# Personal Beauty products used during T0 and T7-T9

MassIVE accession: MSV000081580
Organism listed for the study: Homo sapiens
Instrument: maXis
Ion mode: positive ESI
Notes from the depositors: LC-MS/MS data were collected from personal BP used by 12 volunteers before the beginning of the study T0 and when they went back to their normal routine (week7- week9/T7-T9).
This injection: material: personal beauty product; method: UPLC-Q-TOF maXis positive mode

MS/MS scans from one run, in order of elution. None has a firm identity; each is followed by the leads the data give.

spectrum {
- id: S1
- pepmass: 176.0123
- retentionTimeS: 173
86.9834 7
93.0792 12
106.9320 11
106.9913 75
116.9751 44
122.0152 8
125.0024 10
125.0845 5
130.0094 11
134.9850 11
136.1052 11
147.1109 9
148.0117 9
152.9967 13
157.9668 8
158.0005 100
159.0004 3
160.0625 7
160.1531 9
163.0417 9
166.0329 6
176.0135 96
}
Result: Tentative formulas, best first: C4H6N3O3S+ (score 0.72, explains 45%). Top candidate: [M+H]+ of C4H5N3O3S. If C4H6N3O3S+: peaks explained: 158.0005 C4H4N3O2S+, 134.9850 C2H3N2O3S+, 116.9751 C2HN2O2S+. Neutral losses: H2O to 158.0005.

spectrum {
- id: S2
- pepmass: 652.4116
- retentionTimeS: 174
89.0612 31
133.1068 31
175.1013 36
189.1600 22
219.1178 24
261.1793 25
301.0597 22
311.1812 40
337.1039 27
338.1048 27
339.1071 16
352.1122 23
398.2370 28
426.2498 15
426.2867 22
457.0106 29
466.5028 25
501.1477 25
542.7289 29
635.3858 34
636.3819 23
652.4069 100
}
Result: Best ion formula, uncertain: C28H62NO15+. This scan alone may not settle the call.

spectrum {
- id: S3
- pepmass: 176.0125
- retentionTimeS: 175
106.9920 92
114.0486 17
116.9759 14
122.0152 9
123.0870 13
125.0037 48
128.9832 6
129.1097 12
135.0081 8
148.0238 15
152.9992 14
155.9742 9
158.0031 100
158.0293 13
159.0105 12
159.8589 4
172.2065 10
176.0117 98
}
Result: Tentative formulas, best first: C4H6N3O3S+ (score 0.63, explains 50%). Top candidate: [M+H]+ of C4H5N3O3S. If C4H6N3O3S+: main product ions: 158.0031 C4H4N3O2S+, 116.9759 C2HN2O2S+.

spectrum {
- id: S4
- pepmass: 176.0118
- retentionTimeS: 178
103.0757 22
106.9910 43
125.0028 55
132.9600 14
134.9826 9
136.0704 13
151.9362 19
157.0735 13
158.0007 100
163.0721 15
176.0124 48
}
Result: Tentative formulas, best first: C4H6N3O3S+ (score 0.18, explains 47%). Neutral losses: H2O to 158.0007.

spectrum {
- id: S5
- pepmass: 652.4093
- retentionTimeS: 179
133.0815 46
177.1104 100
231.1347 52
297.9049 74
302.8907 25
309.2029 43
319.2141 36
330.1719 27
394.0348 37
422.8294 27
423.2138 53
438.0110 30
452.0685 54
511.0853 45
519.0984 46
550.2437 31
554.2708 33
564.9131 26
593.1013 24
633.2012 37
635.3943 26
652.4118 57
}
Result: Best ion formula, uncertain: C28H62NO15+. This scan alone may not settle the call. Some main peaks are unassigned, so the spectrum may be mixed.

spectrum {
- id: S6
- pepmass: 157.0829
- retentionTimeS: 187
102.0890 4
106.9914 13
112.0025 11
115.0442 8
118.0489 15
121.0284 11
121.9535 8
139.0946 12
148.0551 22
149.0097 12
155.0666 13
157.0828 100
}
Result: Best ion formula, uncertain: C6H14NaO3+. This ion alone may not settle the call.

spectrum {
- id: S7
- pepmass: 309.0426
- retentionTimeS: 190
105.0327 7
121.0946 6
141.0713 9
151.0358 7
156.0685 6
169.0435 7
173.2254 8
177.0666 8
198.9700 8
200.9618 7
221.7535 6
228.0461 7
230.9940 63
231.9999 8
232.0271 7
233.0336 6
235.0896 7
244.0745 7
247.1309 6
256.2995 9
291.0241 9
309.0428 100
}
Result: Tentatively Sulisobenzone, COc1cc(O)c(C(=O)c2ccccc2)cc1S(=O)(=O)O (C14H12O6S, [M+H]+).

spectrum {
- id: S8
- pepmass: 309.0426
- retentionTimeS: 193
77.0356 5
81.0671 6
105.0324 8 <C7H5O+>
113.8873 8
133.9958 7
135.0034 6
171.0838 5
197.0467 5
198.9688 9
204.1363 5
211.0333 8
212.0502 7
227.0663 5
230.9951 91 <C8H7O6S+ (loss of C6H6)>
231.2888 8
231.9957 10
266.9846 5
267.1113 8
275.2035 6
276.9840 5
281.2552 5
309.0430 100 <precursor>
}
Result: Tentatively Sulisobenzone, COc1cc(O)c(C(=O)c2ccccc2)cc1S(=O)(=O)O (C14H12O6S, [M+H]+).
Chance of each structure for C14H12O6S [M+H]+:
Sulisobenzone, COc1cc(O)c(C(=O)c2ccccc2)cc1S(=O)(=O)O, p=0.57
4-benzoyl-2-hydroxy-3-methoxybenzenesulfonic acid, COc1c(C(=O)c2ccccc2)ccc(S(=O)(=O)O)c1O, p=0.06
3-benzoyl-6-hydroxy-2-methoxybenzenesulfonic acid, COc1c(C(=O)c2ccccc2)ccc(O)c1S(=O)(=O)O, p=0.05
2-benzoyl-3-hydroxy-5-methoxybenzenesulfonic acid, COc1cc(O)c(C(=O)c2ccccc2)c(S(=O)(=O)O)c1, p=0.04
3-benzoyl-5-hydroxy-4-methoxybenzenesulfonic acid, COc1c(O)cc(S(=O)(=O)O)cc1C(=O)c1ccccc1, p=0.04
not listed, p=0.24

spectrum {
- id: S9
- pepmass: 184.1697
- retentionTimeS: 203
84.9558 1
96.9509 1
98.9618 1
109.0986 2
125.9888 1
127.1100 10
128.1141 1
130.0624 1
142.9608 1
143.0903 1
151.8627 1
156.1371 19 <C9H18NO+ (loss of C2H4)>
157.1414 3
159.9620 1
159.9871 1
163.1102 1
170.7980 1
171.8336 1
172.0943 1
173.1117 1
181.1054 2
184.1693 100 <precursor>
}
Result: C11H22NO+; most likely C11H21NO as [M+H]+. No structure assigned. This scan alone may not settle the call.

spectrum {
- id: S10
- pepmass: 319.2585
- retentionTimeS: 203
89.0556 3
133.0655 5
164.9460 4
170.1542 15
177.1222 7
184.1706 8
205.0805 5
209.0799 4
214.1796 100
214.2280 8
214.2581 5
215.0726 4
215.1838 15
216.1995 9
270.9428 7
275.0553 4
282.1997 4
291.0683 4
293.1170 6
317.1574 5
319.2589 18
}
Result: Tentative formulas, best first: C16H35N2O4+ (score 0.15, explains 43%).

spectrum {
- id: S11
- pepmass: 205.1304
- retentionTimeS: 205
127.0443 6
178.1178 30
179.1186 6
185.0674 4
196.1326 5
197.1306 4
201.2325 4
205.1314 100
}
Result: Best ion formula, uncertain: C10H18N2NaO+. This ion alone may not settle the call.

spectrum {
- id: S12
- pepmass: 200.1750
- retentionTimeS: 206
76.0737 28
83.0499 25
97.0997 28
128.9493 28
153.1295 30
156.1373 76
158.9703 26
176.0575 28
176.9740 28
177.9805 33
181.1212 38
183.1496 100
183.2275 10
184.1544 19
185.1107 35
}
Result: Composition C10H22N3O+; not identified further. This scan alone may not settle the call.

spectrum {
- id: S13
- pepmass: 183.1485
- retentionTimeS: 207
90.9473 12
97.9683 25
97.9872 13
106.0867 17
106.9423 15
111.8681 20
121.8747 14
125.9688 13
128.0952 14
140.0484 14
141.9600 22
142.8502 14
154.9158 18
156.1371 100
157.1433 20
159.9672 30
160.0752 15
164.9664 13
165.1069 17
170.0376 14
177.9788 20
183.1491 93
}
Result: Composition C10H19N2O+; not identified further. This scan alone may not settle the call. Some main peaks are unassigned, so the spectrum may be mixed.

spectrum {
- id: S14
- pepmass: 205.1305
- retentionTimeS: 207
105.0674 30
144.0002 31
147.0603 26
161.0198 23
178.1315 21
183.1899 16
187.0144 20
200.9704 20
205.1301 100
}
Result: Best ion formula, uncertain: C10H18N2NaO+. This ion alone may not settle the call. Some main peaks are unassigned, so the spectrum may be mixed.

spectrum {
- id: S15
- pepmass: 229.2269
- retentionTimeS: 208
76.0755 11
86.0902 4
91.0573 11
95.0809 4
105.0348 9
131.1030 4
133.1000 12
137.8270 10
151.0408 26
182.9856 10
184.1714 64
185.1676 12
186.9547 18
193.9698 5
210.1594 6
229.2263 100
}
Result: Composition C13H29N2O+; not identified further. This scan alone may not settle the call.

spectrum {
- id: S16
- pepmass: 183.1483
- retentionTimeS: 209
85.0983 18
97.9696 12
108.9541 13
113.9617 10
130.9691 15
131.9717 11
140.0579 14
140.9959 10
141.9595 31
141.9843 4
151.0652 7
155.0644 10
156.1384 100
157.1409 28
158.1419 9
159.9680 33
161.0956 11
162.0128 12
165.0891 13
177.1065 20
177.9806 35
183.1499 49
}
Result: Composition C10H19N2O+; not identified further. This scan alone may not settle the call. Some main peaks are unassigned, so the spectrum may be mixed.

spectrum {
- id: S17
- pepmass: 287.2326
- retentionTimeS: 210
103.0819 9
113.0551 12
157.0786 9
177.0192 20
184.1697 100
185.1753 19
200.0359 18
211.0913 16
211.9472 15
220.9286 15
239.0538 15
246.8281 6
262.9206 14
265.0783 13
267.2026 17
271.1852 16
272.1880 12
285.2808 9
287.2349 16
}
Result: Composition C15H31N2O3+; not identified further. This scan alone may not settle the call. Some main peaks are unassigned, so the spectrum may be mixed.

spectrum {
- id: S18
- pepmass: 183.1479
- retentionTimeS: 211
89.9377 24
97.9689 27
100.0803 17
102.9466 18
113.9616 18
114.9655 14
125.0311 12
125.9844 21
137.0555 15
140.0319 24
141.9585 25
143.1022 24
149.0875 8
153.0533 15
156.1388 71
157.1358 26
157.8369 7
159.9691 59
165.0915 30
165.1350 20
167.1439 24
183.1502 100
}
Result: Best ion formula, uncertain: C10H19N2O+. This scan alone may not settle the call. Some main peaks are unassigned, so the spectrum may be mixed.

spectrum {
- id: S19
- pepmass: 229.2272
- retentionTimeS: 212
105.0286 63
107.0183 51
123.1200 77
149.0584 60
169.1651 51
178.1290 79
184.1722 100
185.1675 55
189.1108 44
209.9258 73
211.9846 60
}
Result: Composition C13H29N2O+; not identified further. This scan alone may not settle the call. Some main peaks are unassigned, so the spectrum may be mixed.

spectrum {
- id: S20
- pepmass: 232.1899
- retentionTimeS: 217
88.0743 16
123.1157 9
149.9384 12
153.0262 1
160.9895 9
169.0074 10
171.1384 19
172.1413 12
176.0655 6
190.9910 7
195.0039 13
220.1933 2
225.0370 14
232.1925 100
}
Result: Best ion formula, uncertain: C12H26NO3+. This scan alone may not settle the call.

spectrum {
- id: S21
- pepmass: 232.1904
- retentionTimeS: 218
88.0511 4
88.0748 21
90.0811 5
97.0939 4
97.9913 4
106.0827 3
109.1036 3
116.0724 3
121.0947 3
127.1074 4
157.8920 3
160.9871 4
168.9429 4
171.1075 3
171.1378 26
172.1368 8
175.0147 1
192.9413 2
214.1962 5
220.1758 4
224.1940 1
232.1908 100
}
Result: [M+H]+ of C12H25NO3, probably N,N-bis(2-hydroxyethyl)octanamide, CCCCCCCC(=O)N(CCO)CCO.

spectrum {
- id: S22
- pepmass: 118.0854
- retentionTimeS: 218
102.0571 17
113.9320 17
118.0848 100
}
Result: Best ion formula, uncertain: C5H12NO2+. This scan alone may not settle the call.
